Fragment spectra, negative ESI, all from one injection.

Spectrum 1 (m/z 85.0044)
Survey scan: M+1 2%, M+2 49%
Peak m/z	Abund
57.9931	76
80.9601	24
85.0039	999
Ion C2HN2O2-, likely [M-H]- of C2H2N2O2; structure open. A better scan would help confirm this. Estimated probability 0.93. Retention 337 s. Collision energy 35.
Chance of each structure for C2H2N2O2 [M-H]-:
- 0.05 1,2,5-oxadiazol-3-one, Oc1cnon1 (in silico)
- 0.05 1-cyano-N-hydroxyformamide, N#CC(=O)NO
- 0.03 1,2,4-oxadiazol-3-one, O=c1nco[nH]1
- 0.87 none of these
Fragment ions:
- 57.9931 CNO2- loss of HCN
- 85.0039 precursor

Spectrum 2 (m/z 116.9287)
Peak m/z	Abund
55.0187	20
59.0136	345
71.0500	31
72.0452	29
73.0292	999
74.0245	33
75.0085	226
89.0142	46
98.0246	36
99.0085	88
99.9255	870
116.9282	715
Likely inorganic or metal-containing ion. A better scan would help confirm this. Estimated probability 0.78. The spectrum may be mixed. Retention 337 s. Collision energy 35.

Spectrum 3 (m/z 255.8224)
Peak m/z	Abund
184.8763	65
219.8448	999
Likely inorganic or metal-containing ion. Estimated probability 0.80. Retention 338 s. Collision energy 35.

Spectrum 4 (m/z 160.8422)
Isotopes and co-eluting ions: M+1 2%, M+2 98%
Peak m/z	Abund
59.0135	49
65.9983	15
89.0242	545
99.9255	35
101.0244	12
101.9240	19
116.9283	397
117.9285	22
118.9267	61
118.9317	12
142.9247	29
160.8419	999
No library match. No formula scored well. Retention 338 s. Collision energy 35.

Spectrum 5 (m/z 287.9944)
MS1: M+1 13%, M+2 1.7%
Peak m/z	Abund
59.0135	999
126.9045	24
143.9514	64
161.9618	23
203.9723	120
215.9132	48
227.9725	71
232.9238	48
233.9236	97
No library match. Candidate ion formulas, none certain: C8H8N3O5P2- (score 0.52, explains 60%). If right, neutral C8H9N3O5P2, [M-H]-. Assuming C8H8N3O5P2-: fragments: 227.9725 C6H4N3O3P2-, 203.9723 C4H4N3O3P2-, 59.0135 C2H3O2-. Retention 339 s. Collision energy 35.

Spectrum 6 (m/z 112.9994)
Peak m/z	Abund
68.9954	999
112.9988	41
Composition C3HN2O3-; not identified further. Much of the strong signal is not assigned to this ion. The spectrum may be mixed. Retention 339 s. Collision energy 35.

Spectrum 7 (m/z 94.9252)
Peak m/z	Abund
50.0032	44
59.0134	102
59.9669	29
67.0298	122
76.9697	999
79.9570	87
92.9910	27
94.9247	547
Likely inorganic or metal-containing ion. Estimated probability 0.80. Retention 339 s. Collision energy 35.

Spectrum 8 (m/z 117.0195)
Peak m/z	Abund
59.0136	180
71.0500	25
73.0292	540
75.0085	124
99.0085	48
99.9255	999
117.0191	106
Tentatively Succinic acid, O=C(O)CCC(=O)O (C4H6O4, [M-H]-). The spectrum may be mixed. Retention 340 s. Collision energy 35.

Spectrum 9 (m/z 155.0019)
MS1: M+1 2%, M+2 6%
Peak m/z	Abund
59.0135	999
Ion formula probably C3H7O5S-. The call may need more than this one scan. Estimated probability 0.84. Retention 340 s. Collision energy 35.
Chance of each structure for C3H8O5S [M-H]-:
- 0.45 LLQ, O=S(=O)(O)CC(O)CO
- 0.03 2,2-dihydroxypropane-1-sulfonic acid, CC(O)(O)CS(=O)(=O)O
- 0.52 none of these
Fragment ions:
- 59.0135 C2H3O2- loss of CH4O3S

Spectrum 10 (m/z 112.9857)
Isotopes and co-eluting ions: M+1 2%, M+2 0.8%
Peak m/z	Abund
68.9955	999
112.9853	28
Likely Trifluoroacetic acid, O=C(O)C(F)(F)F (C2HF3O2, [M-H]-). A better scan would help confirm this. Estimated probability 0.77. Retention 340 s. Collision energy 35.
Chance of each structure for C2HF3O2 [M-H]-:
- 0.77 Trifluoroacetic acid, O=C(O)C(F)(F)F
- 0.23 none of these
Fragment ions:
- 68.9955 CF3- loss of CO2
- 112.9853 precursor

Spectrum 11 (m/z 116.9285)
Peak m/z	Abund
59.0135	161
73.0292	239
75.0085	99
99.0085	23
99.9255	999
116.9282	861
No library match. No formula scored well. Retention 342 s. Collision energy 35.

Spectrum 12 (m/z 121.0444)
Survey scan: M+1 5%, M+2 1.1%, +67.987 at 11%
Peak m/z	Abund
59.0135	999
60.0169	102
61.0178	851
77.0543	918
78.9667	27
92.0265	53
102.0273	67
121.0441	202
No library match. No formula scored well. Mass differences fit CO2 to 77.0543. Retention 342 s. Collision energy 35.

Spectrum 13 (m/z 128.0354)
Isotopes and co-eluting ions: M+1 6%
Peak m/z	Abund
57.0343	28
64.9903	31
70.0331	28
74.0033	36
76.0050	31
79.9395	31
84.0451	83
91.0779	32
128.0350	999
Composition C5H6NO3-; not identified further. Retention 343 s. Collision energy 35.

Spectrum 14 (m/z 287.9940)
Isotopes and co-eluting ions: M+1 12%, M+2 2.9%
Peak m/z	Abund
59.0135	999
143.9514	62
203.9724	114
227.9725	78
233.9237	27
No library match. Candidate ion formulas, none certain: C8H6N3O7S- (score 0.13, explains 89%). Small ions: 59.0135 C2H3O2-. Retention 343 s. Collision energy 35.

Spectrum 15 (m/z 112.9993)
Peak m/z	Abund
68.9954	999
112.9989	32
Ion formula probably C3HN2O3-. A better scan would help confirm this. Much of the strong signal is not assigned to this ion. The spectrum may be mixed. Retention 344 s. Collision energy 35.

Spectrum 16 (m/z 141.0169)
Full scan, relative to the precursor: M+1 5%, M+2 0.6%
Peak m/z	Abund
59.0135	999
Ion C4H6NaO4-, likely [M+Na-2H]- of C4H8O4; structure open. This ion alone may not settle the call. Estimated probability 0.83. Retention 344 s. Collision energy 35.
Fragment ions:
- 59.0135 C2H3O2- loss of C2H3NaO2

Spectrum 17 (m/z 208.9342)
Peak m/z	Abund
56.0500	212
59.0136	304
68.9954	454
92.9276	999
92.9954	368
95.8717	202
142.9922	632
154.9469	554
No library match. No formula scored well. Retention 344 s. Collision energy 35.

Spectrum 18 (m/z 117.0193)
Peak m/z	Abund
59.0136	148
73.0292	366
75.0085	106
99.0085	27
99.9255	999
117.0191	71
Composition C4H5O4-; not identified further. The spectrum may be mixed. Retention 344 s. Collision energy 35.

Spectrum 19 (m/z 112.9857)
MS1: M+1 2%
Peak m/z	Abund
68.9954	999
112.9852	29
Likely Trifluoroacetic acid, O=C(O)C(F)(F)F (C2HF3O2, [M-H]-). A better scan would help confirm this. Estimated probability 0.77. Retention 345 s. Collision energy 35.
Chance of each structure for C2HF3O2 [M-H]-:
- 0.77 Trifluoroacetic acid, O=C(O)C(F)(F)F
- 0.23 none of these
Fragment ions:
- 68.9954 CF3- loss of CO2
- 112.9852 precursor

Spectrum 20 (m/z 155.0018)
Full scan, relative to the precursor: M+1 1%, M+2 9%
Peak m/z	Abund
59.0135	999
Ion formula probably C3H7O5S-. The call may need more than this one scan. Estimated probability 0.84. Retention 345 s. Collision energy 35.
Chance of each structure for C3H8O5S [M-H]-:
- 0.45 LLQ, O=S(=O)(O)CC(O)CO
- 0.03 2,2-dihydroxypropane-1-sulfonic acid, CC(O)(O)CS(=O)(=O)O
- 0.52 none of these
Fragment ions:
- 59.0135 C2H3O2- loss of CH4O3S

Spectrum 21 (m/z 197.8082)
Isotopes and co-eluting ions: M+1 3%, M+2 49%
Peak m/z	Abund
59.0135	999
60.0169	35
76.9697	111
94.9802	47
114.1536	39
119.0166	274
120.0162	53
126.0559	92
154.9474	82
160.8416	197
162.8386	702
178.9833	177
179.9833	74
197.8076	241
Likely inorganic or metal-containing ion. A better scan would help confirm this. Estimated probability 0.78. Retention 345 s. Collision energy 35.

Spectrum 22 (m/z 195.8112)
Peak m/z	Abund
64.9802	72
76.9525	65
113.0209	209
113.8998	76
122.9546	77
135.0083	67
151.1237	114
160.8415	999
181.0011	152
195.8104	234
Likely inorganic or metal-containing ion. A better scan would help confirm this. Estimated probability 0.78. Retention 345 s. Collision energy 35.

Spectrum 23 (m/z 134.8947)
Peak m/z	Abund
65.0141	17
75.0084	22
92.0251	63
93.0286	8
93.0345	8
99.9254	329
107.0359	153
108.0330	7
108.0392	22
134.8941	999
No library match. No formula scored well. Retention 345 s. Collision energy 35.

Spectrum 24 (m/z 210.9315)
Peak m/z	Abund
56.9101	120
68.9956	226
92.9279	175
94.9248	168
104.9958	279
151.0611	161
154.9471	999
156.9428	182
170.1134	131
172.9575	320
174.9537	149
Likely inorganic or metal-containing ion. Estimated probability 0.80. Retention 346 s. Collision energy 35.

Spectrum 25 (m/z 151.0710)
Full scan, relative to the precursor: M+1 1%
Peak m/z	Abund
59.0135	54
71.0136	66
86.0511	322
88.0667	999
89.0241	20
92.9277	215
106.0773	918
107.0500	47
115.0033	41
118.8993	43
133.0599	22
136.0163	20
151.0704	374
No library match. No formula scored well. Small ions: 59.0135 C2H3O2-. Retention 346 s. Collision energy 35.

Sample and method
Species: Homo sapiens
MS platform: Thermo Orbitrap Fusion Lumos Tribrid
Study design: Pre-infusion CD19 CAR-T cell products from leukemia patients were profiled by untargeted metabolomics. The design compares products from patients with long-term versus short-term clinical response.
Method: HILIC negative mode
Material: pre-infusion CD19 CAR-T cells
Clinical group: leukemia
Sample: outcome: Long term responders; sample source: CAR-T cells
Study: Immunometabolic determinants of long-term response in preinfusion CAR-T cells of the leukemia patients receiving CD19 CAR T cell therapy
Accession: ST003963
